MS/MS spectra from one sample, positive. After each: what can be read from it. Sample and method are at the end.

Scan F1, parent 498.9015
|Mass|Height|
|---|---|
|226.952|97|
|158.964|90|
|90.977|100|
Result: Reads as salt cluster ion (C7H3O10F6Na6+). Observed at 712 s.

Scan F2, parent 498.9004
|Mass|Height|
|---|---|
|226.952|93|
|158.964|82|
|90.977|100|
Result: Reads as salt cluster ion (C7H3O10F6Na6+). Observed at 689 s.

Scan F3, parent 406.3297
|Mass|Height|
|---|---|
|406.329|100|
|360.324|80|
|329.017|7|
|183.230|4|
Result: Ion formula probably C23H45NNaO3+. Observed at 692 s.
Peaks: 360.324 = C22H43NNaO+; 406.329 = C23H45NNaO3+ precursor
Chance of each structure for C23H45NO3 [M+Na]+: Serinolamide A, CCCCCCCCCCCCCC=CCCC(=O)N(C)C(CO)COC (0.26); something else (0.74)

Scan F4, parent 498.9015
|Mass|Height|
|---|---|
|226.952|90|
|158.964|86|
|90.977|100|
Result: Reads as salt cluster ion (C7H3O10F6Na6+). Observed at 695 s.

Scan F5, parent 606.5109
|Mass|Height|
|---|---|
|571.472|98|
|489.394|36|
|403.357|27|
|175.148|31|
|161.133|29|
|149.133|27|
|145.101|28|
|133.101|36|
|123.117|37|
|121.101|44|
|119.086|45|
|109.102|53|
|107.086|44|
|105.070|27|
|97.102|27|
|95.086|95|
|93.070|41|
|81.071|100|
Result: Ion C37H68NO5+, likely [M+NH4]+ of C37H64O5; structure open. Observed at 682 s.
Peaks: 81.071 = C6H9+; 93.070 = C7H9+; 95.086 = C7H11+; 97.102 = C7H13+; 105.070 = C8H9+; 107.086 = C8H11+; 109.102 = C8H13+; 119.086 = C9H11+; 121.101 = C9H13+; 123.117 = C9H15+; 133.101 = C10H13+; 145.101 = C11H13+; 149.133 = C11H17+; 161.133 = C12H17+; 175.148 = C13H19+; 403.357 = C27H47O2+; 489.394 = C31H53O4+; 571.472 = C37H63O4+

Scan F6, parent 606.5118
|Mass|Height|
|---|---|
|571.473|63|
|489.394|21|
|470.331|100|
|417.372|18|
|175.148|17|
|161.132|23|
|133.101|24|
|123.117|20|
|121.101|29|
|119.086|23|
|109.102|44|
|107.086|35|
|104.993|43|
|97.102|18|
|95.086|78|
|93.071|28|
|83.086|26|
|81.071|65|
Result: Ion formula probably C37H68NO5+. A better scan would help confirm this. Observed at 688 s.
Peaks: 81.071 = C6H9+; 83.086 = C6H11+; 93.071 = C7H9+; 95.086 = C7H11+; 97.102 = C7H13+; 107.086 = C8H11+; 109.102 = C8H13+; 119.086 = C9H11+; 121.101 = C9H13+; 123.117 = C9H15+; 133.101 = C10H13+; 161.132 = C12H17+; 175.148 = C13H19+; 489.394 = C31H53O4+; 571.473 = C37H63O4+

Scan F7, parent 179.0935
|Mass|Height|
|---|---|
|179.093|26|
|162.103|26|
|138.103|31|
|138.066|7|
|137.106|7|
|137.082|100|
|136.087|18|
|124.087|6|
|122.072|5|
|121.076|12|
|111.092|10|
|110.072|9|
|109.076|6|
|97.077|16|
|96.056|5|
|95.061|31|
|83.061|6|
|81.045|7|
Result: Ion C8H11N4O+, likely [M+H]+ of C8H10N4O; structure open. Observed at 694 s.
Peaks: 81.045 = C4H5N2+; 83.061 = C4H7N2+; 95.061 = C5H7N2+; 96.056 = C4H6N3+; 97.077 = C5H9N2+; 109.076 = C6H9N2+; 110.072 = C5H8N3+; 111.092 = C6H11N2+; 121.076 = C7H9N2+; 122.072 = C6H8N3+; 124.087 = C6H10N3+; 136.087 = C7H10N3+; 137.082 = C6H9N4+; 138.066 = C6H8N3O+; 179.093 = C8H11N4O+ precursor

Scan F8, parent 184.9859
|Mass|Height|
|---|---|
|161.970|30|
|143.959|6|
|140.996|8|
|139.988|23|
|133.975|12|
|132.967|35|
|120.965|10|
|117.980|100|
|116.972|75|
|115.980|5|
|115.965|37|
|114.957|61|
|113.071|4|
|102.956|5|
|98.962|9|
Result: Likely inorganic or metal-containing ion. Observed at 712 s.

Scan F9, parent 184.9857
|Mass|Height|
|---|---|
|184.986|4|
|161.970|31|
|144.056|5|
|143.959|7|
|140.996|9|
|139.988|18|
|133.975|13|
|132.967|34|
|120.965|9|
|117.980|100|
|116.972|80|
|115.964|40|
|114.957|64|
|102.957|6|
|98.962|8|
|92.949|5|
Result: Likely inorganic or metal-containing ion. Observed at 690 s.

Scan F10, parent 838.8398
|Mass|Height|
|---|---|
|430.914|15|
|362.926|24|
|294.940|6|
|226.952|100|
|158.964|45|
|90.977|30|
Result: Reads as salt cluster ion (C12H8O20F6Na11+). A better scan would help confirm this. Observed at 710 s.

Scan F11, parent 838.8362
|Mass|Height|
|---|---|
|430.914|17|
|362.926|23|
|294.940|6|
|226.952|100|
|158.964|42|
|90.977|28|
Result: Reads as salt cluster ion (C12H8O20F6Na11+). A better scan would help confirm this. Observed at 711 s.

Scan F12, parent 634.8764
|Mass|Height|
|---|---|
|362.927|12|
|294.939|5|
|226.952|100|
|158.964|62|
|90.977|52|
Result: Likely inorganic or metal-containing ion. Observed at 711 s.

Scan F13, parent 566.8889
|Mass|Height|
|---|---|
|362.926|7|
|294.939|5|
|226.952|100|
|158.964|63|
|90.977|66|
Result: Likely inorganic or metal-containing ion. Observed at 712 s.

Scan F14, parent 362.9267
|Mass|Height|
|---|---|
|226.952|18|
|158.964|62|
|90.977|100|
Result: Reads as salt cluster ion (C5H5O10Na6+). Observed at 689 s.

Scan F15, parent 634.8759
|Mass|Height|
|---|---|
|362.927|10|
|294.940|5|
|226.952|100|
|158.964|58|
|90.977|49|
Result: Likely inorganic or metal-containing ion. Observed at 701 s.

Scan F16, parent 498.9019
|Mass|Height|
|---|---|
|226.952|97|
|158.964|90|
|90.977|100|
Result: Reads as salt cluster ion (C7H3O10F6Na6+). Observed at 707 s.

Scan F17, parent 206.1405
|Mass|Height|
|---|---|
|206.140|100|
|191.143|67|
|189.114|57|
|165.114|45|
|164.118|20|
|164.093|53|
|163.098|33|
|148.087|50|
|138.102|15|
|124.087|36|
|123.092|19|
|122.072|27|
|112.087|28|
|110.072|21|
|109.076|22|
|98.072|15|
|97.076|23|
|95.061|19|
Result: The ion is C10H16N5+. Observed at 707 s.
Peaks: 95.061 = C5H7N2+; 97.076 = C5H9N2+; 98.072 = C4H8N3+; 109.076 = C6H9N2+; 110.072 = C5H8N3+; 112.087 = C5H10N3+; 122.072 = C6H8N3+; 123.092 = C7H11N2+; 124.087 = C6H10N3+; 138.102 = C7H12N3+; 148.087 = C8H10N3+; 163.098 = C8H11N4+; 164.093 = C7H10N5+; 165.114 = C8H13N4+; 189.114 = C10H13N4+; 206.140 = C10H16N5+ precursor

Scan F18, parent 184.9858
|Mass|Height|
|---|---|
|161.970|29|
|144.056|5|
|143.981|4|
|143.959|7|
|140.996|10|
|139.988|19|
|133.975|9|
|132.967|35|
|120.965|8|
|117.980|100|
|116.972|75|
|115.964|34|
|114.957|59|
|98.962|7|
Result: Likely inorganic or metal-containing ion. Observed at 705 s.

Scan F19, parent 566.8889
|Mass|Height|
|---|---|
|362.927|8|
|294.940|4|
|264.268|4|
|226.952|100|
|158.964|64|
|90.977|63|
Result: Likely inorganic or metal-containing ion. Observed at 702 s.

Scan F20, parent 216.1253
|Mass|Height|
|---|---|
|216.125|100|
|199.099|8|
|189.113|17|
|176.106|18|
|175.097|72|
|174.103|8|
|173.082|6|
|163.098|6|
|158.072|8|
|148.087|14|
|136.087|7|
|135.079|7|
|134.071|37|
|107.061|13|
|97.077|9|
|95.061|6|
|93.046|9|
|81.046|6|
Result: The ion is C11H14N5+. Observed at 705 s.
Peaks: 81.046 = C4H5N2+; 93.046 = C5H5N2+; 95.061 = C5H7N2+; 97.077 = C5H9N2+; 107.061 = C6H7N2+; 134.071 = C7H8N3+; 135.079 = C7H9N3+•; 136.087 = C7H10N3+; 148.087 = C8H10N3+; 158.072 = C9H8N3+; 163.098 = C8H11N4+; 173.082 = C9H9N4+; 174.103 = C10H12N3+; 176.106 = C9H12N4+•; 189.113 = C10H13N4+; 199.099 = C11H11N4+; 216.125 = C11H14N5+ precursor

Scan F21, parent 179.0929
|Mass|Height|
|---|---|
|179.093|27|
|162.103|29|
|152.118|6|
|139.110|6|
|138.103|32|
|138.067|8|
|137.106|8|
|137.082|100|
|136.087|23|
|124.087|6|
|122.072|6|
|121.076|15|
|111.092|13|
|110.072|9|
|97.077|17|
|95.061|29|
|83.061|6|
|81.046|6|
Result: Ion C8H11N4O+, likely [M+H]+ of C8H10N4O; structure open. Observed at 711 s.
Peaks: 81.046 = C4H5N2+; 83.061 = C4H7N2+; 95.061 = C5H7N2+; 97.077 = C5H9N2+; 110.072 = C5H8N3+; 111.092 = C6H11N2+; 121.076 = C7H9N2+; 122.072 = C6H8N3+; 124.087 = C6H10N3+; 136.087 = C7H10N3+; 137.082 = C6H9N4+; 138.067 = C6H8N3O+; 179.093 = C8H11N4O+ precursor

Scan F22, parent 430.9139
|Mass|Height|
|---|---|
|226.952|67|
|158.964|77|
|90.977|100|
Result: Reads as salt cluster ion (C6H6O12Na7+). Observed at 706 s.

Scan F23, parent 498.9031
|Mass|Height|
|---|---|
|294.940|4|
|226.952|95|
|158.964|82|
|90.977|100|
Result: Reads as salt cluster ion (C7H3O10F6Na6+). Observed at 686 s.

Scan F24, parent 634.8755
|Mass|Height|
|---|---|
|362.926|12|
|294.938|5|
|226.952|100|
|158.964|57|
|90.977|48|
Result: Likely inorganic or metal-containing ion. Observed at 715 s.

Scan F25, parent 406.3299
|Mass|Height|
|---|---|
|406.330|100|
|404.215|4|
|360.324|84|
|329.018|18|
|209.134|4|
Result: Ion C23H45NNaO3+, likely [M+Na]+ of C23H45NO3; structure open. Observed at 700 s.
Peaks: 360.324 = C22H43NNaO+; 406.330 = C23H45NNaO3+ precursor
Chance of each structure for C23H45NO3 [M+Na]+: Serinolamide A, CCCCCCCCCCCCCC=CCCC(=O)N(C)C(CO)COC (0.26); 11-(dodecanoylamino)undecanoic acid, CCCCCCCCCCCC(=O)NCCCCCCCCCCC(=O)O (0.04); something else (0.70)

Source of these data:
Sample origin: Mus musculus
Mass spectrometer: Q Exactive
Study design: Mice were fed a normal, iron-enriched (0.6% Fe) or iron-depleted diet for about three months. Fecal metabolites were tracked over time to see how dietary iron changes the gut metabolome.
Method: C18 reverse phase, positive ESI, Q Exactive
Time: day 75
Material: feces
Treatment: iron-enriched diet (0.6% Fe)
Health: healthy
Extract: methanol-water (4:1)
Dataset: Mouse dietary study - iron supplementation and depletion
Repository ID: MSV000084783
